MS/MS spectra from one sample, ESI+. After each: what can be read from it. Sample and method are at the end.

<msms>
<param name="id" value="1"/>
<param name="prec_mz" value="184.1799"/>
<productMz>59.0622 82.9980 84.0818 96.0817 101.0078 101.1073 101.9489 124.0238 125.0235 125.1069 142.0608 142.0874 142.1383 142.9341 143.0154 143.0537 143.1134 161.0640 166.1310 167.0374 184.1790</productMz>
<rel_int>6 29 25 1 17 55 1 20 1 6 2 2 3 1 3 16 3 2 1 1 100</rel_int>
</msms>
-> Ion formula probably C10H22N3+. This ion alone may not settle the call. Retention 168 s.

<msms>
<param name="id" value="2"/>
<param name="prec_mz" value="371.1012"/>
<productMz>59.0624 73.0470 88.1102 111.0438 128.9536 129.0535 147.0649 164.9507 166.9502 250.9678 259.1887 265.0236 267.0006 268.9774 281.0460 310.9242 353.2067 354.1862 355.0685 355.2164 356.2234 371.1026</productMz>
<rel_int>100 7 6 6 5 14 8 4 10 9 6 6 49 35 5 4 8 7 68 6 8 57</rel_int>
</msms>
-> Likely siloxane background ion. Retention 182 s.

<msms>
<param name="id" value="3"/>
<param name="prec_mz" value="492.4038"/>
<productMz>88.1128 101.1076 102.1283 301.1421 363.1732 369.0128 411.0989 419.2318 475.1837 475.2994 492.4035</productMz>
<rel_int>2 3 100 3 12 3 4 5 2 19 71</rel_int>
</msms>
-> Ion formula probably C30H54NO4+. A better scan would help confirm this. Retention 194 s.

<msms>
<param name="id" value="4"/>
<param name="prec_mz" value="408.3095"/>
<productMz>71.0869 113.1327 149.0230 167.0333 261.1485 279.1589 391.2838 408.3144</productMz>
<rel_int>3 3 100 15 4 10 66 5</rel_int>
<annotation>"" "" "C8H5O3+" "C8H7O4+" "" "C16H23O4+" "C24H39O4+ loss of NH3" "precursor"</annotation>
</msms>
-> C24H42NO4+; most likely C24H38O4 as [M+NH4]+. No structure assigned. Class: Benzene and substituted derivatives. Retention 201 s.
Candidates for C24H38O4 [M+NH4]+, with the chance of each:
  Bis(2-ethylhexyl) terephthalate, CCCCC(CC)COC(=O)c1ccc(C(=O)OCC(CC)CCCC)cc1: 30%
  bis(2-ethylhexyl) benzene-1,3-dicarboxylate, CCCCC(CC)COC(=O)c1cccc(C(=O)OCC(CC)CCCC)c1: 9%
  dioctyl benzene-1,4-dicarboxylate, CCCCCCCCOC(=O)c1ccc(C(=O)OCCCCCCCC)cc1: 6%
  bis(6-methylheptyl) benzene-1,3-dicarboxylate, CC(C)CCCCCOC(=O)c1cccc(C(=O)OCCCCCC(C)C)c1: 4%
  dioctyl benzene-1,3-dicarboxylate, CCCCCCCCOC(=O)c1cccc(C(=O)OCCCCCCCC)c1: 4%
  something else: 47%

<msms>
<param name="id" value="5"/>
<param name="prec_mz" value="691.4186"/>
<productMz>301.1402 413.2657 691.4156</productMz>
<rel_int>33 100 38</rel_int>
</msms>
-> The ion is C40H60NaO8+. A better scan would help confirm this. Retention 205 s.

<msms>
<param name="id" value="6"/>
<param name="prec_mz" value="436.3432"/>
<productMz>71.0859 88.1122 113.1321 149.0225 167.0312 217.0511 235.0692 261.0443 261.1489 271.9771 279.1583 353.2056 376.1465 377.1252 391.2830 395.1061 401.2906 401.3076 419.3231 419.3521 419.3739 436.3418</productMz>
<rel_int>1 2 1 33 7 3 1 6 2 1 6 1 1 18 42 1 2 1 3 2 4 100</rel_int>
<annotation>"" "" "" "C8H5O3+" "" "" "" "" "" "" "C16H23O4+" "" "" "" "C24H39O4+ loss of C2H7N" "" "" "" "" "" "" "precursor"</annotation>
</msms>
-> C26H46NO4+; most likely C26H42O4 as [M+NH4]+. No structure assigned. Class: Benzene and substituted derivatives. Retention 206 s.

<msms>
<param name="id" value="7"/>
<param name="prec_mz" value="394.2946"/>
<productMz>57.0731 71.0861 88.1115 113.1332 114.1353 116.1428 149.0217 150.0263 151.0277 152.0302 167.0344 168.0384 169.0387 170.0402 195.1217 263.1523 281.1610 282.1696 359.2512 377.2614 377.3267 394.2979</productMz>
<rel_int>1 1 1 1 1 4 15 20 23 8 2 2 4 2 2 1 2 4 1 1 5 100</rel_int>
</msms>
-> Small ions: 168.0384 C6H6N3O3+, 116.1428 C7H18N+, 71.0861 C5H11+. Retention 216 s.

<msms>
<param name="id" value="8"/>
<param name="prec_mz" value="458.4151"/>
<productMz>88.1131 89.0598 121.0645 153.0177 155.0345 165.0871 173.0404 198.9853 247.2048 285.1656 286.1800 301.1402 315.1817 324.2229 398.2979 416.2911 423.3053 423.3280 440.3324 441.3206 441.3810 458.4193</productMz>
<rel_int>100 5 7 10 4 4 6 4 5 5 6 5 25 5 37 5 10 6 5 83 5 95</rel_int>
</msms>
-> Small ions: 89.0598 C4H9O2+, 88.1131 C5H14N+. Retention 220 s.

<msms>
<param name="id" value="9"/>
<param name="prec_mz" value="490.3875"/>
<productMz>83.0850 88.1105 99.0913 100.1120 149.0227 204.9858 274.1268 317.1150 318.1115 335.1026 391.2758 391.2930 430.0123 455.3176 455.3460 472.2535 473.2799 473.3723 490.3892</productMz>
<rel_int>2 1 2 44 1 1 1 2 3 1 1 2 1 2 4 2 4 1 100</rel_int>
<annotation>"C6H11+" "" "" "C6H14N+" "" "" "" "" "" "" "" "" "" "" "" "" "" "" "precursor"</annotation>
</msms>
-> C30H52NO4+; most likely C30H51NO4 as [M+H]+. No structure assigned. A better scan would help confirm this. Retention 222 s.

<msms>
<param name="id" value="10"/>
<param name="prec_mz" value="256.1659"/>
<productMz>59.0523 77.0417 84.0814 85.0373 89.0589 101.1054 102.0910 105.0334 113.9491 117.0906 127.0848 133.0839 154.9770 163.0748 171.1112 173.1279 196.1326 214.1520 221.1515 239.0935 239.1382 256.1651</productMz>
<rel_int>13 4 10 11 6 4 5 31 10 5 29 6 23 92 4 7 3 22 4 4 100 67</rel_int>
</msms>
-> Tentative formulas, best first: C12H22N3O3+ (score 0.89, explains 66%). If right, neutral C12H21N3O3, [M+H]+. If C12H22N3O3+: fragments: 239.1382 C12H19N2O3+, 173.1279 C8H17N2O2+, 163.0748 C10H11O2+, 127.0848 C6H11N2O+, 117.0906 C6H13O2+, 105.0334 C7H5O+, 102.0910 C5H12NO+, 84.0814 C5H10N+. Precursor loses NH3 to 239.1382. Retention 227 s.

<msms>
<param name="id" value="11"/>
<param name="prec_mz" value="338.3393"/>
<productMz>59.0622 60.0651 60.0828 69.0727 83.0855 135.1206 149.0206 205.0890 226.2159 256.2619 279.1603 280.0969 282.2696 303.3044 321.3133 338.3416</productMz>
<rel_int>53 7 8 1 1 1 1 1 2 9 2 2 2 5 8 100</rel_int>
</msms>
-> The ion is C22H44NO+. Retention 237 s.

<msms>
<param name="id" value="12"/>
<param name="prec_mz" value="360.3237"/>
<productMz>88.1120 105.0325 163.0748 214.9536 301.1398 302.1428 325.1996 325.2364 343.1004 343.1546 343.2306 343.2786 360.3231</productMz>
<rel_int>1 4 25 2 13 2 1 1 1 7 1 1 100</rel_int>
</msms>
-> The ion is C22H43NNaO+. This ion alone may not settle the call. Retention 248 s.

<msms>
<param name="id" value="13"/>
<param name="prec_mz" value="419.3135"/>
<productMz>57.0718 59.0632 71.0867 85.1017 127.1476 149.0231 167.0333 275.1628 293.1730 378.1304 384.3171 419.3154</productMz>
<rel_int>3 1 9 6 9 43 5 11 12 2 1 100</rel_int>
<annotation>"" "" "C5H11+" "C6H13+" "C9H19+" "C8H5O3+" "C8H7O4+" "C17H23O3+" "C17H25O4+" "" "" "precursor"</annotation>
</msms>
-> Likely Diisononyl phthalate, CC(C)CCCCCCOC(=O)c1ccccc1C(=O)OCCCCCCC(C)C or a close isomer (C26H42O4, [M+H]+). Class: Benzene and substituted derivatives. Retention 260 s.
Candidates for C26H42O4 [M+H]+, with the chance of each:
  Diisononyl phthalate, CC(C)CCCCCCOC(=O)c1ccccc1C(=O)OCCCCCCC(C)C: 76%
  Bis(3,5,5-trimethylhexyl) phthalate, CC(CCOC(=O)c1ccccc1C(=O)OCCC(C)CC(C)(C)C)CC(C)(C)C: 8%
  something else: 16%

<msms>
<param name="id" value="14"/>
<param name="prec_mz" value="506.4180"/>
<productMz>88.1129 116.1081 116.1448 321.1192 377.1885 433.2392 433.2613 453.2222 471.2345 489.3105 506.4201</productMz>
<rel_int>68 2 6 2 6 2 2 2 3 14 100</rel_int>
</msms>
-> Tentative formulas, best first: C31H56NO4+ (score 0.29, explains 46%). Small ions: 116.1448 C7H18N+, 88.1129 C5H14N+. Retention 274 s.

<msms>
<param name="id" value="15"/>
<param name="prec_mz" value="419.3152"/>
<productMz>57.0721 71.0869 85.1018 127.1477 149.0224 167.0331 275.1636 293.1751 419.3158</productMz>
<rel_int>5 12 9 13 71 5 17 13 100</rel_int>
<annotation>"" "C5H11+" "C6H13+" "C9H19+" "C8H5O3+" "C8H7O4+" "C17H23O3+" "C17H25O4+" "precursor"</annotation>
</msms>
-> Likely Diisononyl phthalate, CC(C)CCCCCCOC(=O)c1ccccc1C(=O)OCCCCCCC(C)C or a close isomer (C26H42O4, [M+H]+). Class: Benzene and substituted derivatives. Retention 281 s.
Candidates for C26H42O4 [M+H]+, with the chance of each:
  Diisononyl phthalate, CC(C)CCCCCCOC(=O)c1ccccc1C(=O)OCCCCCCC(C)C: 76%
  Bis(3,5,5-trimethylhexyl) phthalate, CC(CCOC(=O)c1ccccc1C(=O)OCCC(C)CC(C)(C)C)CC(C)(C)C: 8%
  something else: 16%

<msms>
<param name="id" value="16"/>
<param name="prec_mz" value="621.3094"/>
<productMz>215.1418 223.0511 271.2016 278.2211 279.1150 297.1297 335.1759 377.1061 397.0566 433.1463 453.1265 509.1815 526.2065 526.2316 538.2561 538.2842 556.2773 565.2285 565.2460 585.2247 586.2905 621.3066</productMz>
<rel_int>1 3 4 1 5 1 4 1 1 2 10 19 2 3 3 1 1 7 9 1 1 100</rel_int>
<annotation>"" "" "" "" "" "C22H17O+" "" "" "C17H19O7P2+" "" "C21H27O7P2+" "C25H35O7P2+" "" "" "" "" "" "" "C29H43O7P2+ loss of C4H8" "" "" "precursor"</annotation>
</msms>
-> C33H51O7P2+; most likely C33H50O7P2 as [M+H]+. No structure assigned. Class: Benzene and substituted derivatives. A better scan would help confirm this. Retention 285 s.
Candidates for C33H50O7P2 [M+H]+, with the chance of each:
  CC(C)(C)c1ccc(OP2OCC3(CO2)COP(=O)(Oc2ccc(C(C)(C)C)cc2C(C)(C)C)OC3)c(C(C)(C)C)c1: 29%
  CC(C)(C)c1ccc(OP2(=O)OCC3(CO2)COP(=O)(c2ccc(C(C)(C)C)cc2C(C)(C)C)OC3)c(C(C)(C)C)c1 (in silico): 3%
  something else: 68%

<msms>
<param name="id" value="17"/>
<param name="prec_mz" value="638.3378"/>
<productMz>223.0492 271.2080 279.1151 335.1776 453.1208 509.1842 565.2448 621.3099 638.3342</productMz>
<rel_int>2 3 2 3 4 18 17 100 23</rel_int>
<annotation>"" "" "" "" "C21H27O7P2+" "C25H35O7P2+" "C29H43O7P2+ loss of C4H11N" "C33H51O7P2+ loss of NH3" "precursor"</annotation>
</msms>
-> Ion formula probably C33H54NO7P2+. Retention 285 s.
Candidates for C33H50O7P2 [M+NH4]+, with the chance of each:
  CC(C)(C)c1ccc(OP2OCC3(CO2)COP(=O)(Oc2ccc(C(C)(C)C)cc2C(C)(C)C)OC3)c(C(C)(C)C)c1: 39%
  something else: 61%

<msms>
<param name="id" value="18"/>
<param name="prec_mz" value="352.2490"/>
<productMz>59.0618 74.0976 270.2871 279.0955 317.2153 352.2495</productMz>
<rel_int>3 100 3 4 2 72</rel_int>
<annotation>"" "C4H12N+" "" "" "" "precursor"</annotation>
</msms>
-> The ion is C20H34NO4+. A better scan would help confirm this. Retention 295 s.

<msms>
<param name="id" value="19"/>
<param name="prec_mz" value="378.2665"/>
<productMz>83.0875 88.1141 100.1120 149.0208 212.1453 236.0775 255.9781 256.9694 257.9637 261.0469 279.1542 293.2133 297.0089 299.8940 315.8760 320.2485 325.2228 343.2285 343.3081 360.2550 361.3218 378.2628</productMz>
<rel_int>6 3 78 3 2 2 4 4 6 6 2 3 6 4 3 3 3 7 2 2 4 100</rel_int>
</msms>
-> Tentative formulas, best first: C22H36NO4+ (score 0.22, explains 36%). Small ions: 100.1120 C6H14N+. Retention 296 s.

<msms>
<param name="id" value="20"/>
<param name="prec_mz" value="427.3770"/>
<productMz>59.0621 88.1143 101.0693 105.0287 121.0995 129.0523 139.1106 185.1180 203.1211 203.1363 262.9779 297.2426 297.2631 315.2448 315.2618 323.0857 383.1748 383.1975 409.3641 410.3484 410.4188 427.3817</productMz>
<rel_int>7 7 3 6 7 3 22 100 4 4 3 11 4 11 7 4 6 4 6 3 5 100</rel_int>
<annotation>"" "" "" "" "C9H13+" "" "C9H15O+" "C10H17O3+" "" "" "" "C18H33O3+" "" "" "" "" "" "" "C26H49O3+ loss of H2O" "" "" "precursor"</annotation>
</msms>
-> C26H51O4+; most likely C26H50O4 as [M+H]+. No structure assigned. Class: Fatty Acyls. A better scan would help confirm this. Retention 326 s.
Candidates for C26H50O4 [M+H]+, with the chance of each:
  Dioctyl sebacate, CCCCCCCCOC(=O)CCCCCCCCC(=O)OCCCCCCCC: 24%
  bis (2ethylhexyl) sebacate, CCCCC(CC)COC(=O)CCCCCCCCC(=O)OCC(CC)CCCC: 5%
  something else: 71%

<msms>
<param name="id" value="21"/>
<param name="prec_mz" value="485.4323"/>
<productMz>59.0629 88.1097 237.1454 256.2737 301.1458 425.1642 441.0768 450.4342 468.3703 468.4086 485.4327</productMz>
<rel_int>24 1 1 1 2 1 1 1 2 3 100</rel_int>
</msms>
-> The ion is C28H57N2O4+. This ion alone may not settle the call. Retention 329 s.

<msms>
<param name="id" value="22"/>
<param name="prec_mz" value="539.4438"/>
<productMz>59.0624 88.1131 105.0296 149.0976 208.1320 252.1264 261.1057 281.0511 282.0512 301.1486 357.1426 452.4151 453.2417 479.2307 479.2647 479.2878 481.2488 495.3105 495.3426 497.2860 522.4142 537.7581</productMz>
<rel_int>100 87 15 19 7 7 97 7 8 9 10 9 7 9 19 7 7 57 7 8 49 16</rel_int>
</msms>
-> Precursor loses NH3 to 522.4142. Small ions: 88.1131 C5H14N+. Retention 330 s.

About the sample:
Organism or sample type: Mus musculus
Run details: genotype: wild type; method: positive mode; material: tibialis anterior skeletal muscle
Study: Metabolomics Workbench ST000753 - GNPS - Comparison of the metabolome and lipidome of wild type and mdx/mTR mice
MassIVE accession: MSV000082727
